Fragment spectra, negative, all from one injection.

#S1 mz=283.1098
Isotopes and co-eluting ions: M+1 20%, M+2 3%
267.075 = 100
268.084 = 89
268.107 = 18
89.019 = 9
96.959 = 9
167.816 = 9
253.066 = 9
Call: Ranked ion formulas (unconfirmed): C16H15N2O3-, score 0.66. If right, neutral C16H16N2O3, [M-H]-. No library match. RT 20 s.

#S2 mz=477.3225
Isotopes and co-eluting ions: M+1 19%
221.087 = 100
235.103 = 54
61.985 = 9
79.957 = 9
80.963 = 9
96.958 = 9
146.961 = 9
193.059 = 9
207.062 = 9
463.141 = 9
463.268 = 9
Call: Tentative composition C28H45O6-. A better scan would help confirm this. Much of the strong signal is not assigned to this ion. RT 20 s.

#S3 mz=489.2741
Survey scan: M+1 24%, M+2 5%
283.110 = 100 C14H20O4P-
284.113 = 2
Call: Ion C28H42O5P-, likely [M-H]- of C28H43O5P; structure open. RT 20 s.

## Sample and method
Source: Homo sapiens
MS platform: ABI Sciex 6600 TripleTOF
Preparation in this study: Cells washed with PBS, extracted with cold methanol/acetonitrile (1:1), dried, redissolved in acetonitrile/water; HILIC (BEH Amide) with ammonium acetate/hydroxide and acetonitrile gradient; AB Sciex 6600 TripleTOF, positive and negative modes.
Sample metadata: genotype: wild type; material: Cultured cells; strain: PLC/PRF/5 (PLC) hepatocellular carcinoma cell line; chromatography: HILIC; ACQUITY UPLC BEH Amide (100 x 2.1mm,1.7um)
Study: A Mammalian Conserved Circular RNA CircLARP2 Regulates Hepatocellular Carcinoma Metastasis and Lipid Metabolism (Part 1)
